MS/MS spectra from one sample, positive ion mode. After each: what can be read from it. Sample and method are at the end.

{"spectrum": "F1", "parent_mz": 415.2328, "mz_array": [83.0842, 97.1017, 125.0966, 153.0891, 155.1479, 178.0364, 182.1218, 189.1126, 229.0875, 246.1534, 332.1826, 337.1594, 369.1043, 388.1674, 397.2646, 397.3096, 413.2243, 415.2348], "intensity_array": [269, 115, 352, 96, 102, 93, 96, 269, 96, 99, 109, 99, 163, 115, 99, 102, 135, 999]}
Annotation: Best ion formula, uncertain: C21H35O8+. Elutes at 4.2 min.

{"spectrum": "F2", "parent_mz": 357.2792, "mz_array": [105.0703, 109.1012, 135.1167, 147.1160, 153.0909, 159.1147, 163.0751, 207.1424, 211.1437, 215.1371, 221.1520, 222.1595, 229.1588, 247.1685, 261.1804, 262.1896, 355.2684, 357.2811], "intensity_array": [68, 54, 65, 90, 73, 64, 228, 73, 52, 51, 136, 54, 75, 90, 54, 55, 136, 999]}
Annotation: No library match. No formula scored well. Small ions: 135.1167 C10H15+, 109.1012 C8H13+, 105.0703 C8H9+. Elutes at 4.2 min.

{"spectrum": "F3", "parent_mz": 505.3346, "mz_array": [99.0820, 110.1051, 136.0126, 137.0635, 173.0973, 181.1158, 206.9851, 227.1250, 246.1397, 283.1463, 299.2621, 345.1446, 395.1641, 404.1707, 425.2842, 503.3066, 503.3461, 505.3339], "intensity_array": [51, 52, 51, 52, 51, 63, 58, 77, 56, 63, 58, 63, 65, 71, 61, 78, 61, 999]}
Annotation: Best ion formula, uncertain: C24H50NaO9+. This ion alone may not settle the call. Elutes at 4.2 min.

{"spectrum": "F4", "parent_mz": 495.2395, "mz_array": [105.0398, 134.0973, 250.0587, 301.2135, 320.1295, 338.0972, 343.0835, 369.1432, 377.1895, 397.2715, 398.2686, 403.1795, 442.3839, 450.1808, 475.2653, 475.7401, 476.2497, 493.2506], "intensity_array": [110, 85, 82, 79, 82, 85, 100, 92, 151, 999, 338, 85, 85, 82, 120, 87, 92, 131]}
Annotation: Best ion formula, uncertain: C24H40NaO7S+. Estimated probability 0.57. Elutes at 4.2 min.

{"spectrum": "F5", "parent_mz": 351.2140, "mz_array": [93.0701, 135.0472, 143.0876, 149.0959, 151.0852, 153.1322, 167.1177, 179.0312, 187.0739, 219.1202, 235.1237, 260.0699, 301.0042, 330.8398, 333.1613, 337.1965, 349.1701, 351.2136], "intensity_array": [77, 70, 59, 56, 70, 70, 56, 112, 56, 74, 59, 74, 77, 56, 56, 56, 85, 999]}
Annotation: Best ion formula, uncertain: C18H32NaO5+. This ion alone may not settle the call. Elutes at 4.3 min.

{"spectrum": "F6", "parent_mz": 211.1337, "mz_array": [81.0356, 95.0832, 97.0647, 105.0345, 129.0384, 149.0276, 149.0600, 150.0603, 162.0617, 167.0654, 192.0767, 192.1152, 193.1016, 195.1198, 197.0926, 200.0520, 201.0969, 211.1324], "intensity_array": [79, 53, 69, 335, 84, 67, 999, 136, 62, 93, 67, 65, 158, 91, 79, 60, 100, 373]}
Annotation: Likely formula C12H18O3 ([M+H]+, ion C12H19O3+). This scan alone may not settle the call. Estimated probability 0.90. Elutes at 4.3 min.

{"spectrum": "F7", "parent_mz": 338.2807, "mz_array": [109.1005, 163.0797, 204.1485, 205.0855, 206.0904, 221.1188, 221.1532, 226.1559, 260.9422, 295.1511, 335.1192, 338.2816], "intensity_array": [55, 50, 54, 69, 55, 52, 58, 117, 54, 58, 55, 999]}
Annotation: Best ion formula, uncertain: C19H36N3O2+. This scan alone may not settle the call. Elutes at 4.3 min.

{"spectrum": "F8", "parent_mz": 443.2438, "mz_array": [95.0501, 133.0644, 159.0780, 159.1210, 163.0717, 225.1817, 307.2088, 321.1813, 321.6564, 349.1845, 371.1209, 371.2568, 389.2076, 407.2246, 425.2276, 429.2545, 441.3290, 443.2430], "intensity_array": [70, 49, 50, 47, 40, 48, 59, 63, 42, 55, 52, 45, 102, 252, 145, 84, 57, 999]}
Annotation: Fragment formulas: 133.0644 C9H9O+, 95.0501 C6H7O+. Best ion formula, uncertain: C26H35O6+. Elutes at 4.4 min.

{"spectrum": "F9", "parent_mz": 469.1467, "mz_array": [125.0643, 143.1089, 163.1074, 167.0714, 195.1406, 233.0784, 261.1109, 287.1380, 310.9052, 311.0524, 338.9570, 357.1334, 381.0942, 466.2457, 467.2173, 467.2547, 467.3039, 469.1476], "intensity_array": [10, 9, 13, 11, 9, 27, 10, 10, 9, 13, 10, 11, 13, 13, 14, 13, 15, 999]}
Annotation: Main product ions: 311.0524 C15H12NaO6+, 233.0784 C11H14NaO4+. Best ion formula, uncertain: C23H26NaO9+. Elutes at 4.4 min.

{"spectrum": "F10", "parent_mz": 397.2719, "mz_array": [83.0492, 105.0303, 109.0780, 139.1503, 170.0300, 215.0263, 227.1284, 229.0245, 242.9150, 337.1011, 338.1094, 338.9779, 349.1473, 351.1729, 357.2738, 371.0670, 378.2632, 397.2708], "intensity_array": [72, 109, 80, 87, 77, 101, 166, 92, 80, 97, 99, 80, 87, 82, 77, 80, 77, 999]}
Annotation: Best ion formula, uncertain: C24H38NaO3+. This scan alone may not settle the call. Elutes at 4.5 min.

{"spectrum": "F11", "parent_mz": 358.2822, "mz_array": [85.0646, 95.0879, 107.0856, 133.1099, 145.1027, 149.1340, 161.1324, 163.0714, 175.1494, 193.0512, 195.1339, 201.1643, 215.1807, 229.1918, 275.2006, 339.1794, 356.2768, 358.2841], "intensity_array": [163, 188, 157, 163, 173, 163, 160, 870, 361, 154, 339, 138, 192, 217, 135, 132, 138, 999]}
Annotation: Best ion formula, uncertain: C24H37O2+. What was isolated is the M+1 isotope of that ion. Elutes at 4.5 min.

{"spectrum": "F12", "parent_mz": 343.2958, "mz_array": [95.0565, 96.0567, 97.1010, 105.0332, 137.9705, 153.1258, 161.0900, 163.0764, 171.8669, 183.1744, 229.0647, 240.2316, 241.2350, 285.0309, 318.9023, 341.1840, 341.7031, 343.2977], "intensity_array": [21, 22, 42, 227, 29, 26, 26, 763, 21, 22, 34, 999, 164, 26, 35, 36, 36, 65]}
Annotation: Best ion formula, uncertain: C19H39N2O3+. This scan alone may not settle the call. Estimated probability 0.87. Elutes at 4.5 min.

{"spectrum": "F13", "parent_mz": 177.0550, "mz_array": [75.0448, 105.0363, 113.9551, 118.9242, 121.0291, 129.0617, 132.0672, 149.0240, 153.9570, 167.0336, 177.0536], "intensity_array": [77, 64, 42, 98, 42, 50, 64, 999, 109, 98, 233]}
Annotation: Ion formula C10H9O3+; adduct and structure open. This scan alone may not settle the call. Estimated probability 0.98. Elutes at 4.5 min.
Chance of each structure for C10H10O4 [M+H-H2O]+: Monoethyl phthalate, CCOC(=O)c1ccccc1C(=O)O (32%); other (68%)

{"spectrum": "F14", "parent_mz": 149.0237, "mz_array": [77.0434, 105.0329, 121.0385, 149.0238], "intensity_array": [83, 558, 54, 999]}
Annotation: Best ion formula, uncertain: C8H5O3+. Estimated probability 0.71. Elutes at 4.5 min.

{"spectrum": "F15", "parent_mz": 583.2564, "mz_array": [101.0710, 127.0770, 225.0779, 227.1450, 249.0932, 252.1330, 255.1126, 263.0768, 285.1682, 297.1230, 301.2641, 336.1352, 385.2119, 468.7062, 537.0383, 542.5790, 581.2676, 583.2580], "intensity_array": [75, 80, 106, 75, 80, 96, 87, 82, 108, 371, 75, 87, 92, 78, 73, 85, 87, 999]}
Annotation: Best ion formula, uncertain: C33H35N4O6+. This scan alone may not settle the call. Estimated probability 0.83. Elutes at 4.6 min.

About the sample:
Organism or sample type: Homo sapiens
Instrument: maXis
Material: feces
Project: Danone fermentation study
